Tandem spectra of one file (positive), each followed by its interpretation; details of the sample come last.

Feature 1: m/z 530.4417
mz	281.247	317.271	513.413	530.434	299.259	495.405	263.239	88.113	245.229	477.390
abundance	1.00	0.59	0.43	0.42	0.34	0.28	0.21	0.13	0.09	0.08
ann	C18H33O2+	-	C30H57O6+ (NH3 lost)	-	C18H35O3+	C30H55O5+ (H2O + NH3 lost)	-	-	-	-
C30H60NO6+; most likely C30H56O6 as [M+NH4]+. No structure assigned. It comes off at 74 s.

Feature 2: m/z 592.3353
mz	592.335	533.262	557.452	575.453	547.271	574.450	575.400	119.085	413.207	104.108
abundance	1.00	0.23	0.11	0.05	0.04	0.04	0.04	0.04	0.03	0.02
ann	precursor	C27H43NaO7P+ (C3H9N lost)	-	-	-	-	-	C9H11+	-	-
C30H52NNaO7P+; most likely C30H52NO7P as [M+Na]+. No structure assigned. A better scan would help confirm this. It comes off at 93 s.

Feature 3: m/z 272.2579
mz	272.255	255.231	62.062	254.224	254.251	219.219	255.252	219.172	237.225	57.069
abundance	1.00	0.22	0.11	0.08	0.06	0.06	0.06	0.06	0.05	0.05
Mass differences fit NH3 to 255.231. Fragments with one fitting formula: 57.069 C4H9+. No formula scored well. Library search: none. It comes off at 96 s.

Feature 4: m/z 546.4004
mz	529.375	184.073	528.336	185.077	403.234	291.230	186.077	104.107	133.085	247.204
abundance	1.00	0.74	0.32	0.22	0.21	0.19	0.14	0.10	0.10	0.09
Mass differences fit NH3 to 529.375. Fragments with one fitting formula: 104.107 C5H14NO+. No formula scored well. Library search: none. It comes off at 81 s.

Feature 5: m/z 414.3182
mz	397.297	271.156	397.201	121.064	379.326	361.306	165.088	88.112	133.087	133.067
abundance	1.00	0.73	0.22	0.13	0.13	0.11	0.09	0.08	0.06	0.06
Fragments with one fitting formula: 133.087 C6H13O3+, 88.112 C5H14N+. No formula scored well. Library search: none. It comes off at 91 s.

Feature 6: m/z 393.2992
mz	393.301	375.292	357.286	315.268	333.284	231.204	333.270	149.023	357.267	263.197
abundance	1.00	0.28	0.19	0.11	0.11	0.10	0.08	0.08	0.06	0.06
Tentative composition C24H41O4+. It comes off at 73 s.

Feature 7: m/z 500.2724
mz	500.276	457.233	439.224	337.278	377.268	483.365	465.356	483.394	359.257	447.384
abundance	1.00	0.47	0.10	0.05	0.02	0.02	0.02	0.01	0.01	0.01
ann	precursor	C21H39NaO7P+ (C2H5N lost)	C21H37NaO6P+ (C2H7NO lost)	-	-	-	-	-	-	-
Tentatively the lipid LPE 18:2 (C23H44NO7P, [M+Na]+). It comes off at 89 s.

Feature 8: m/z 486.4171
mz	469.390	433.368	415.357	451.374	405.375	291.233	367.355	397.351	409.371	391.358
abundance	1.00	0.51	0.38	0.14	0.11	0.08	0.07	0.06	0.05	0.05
Mass differences fit NH3 to 469.390. Tentative formulas, best first: C28H56NO5+ (63% of fragment height). Top candidate: [M+NH4]+ of C28H52O5. If C28H56NO5+: peaks explained: 469.390 C28H53O5+, 433.368 C28H49O3+, 415.357 C28H47O2+, 405.375 C27H49O2+, 391.358 C26H47O2+, 367.355 C24H47O2+. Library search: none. It comes off at 91 s.

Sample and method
Organism: Homo sapiens
Method: positive mode QTOF
Material: serum
Clinical group: fatty liver disease (NAFLD)
Time: 1 month
Treatment: subcutaneous leptin
Project: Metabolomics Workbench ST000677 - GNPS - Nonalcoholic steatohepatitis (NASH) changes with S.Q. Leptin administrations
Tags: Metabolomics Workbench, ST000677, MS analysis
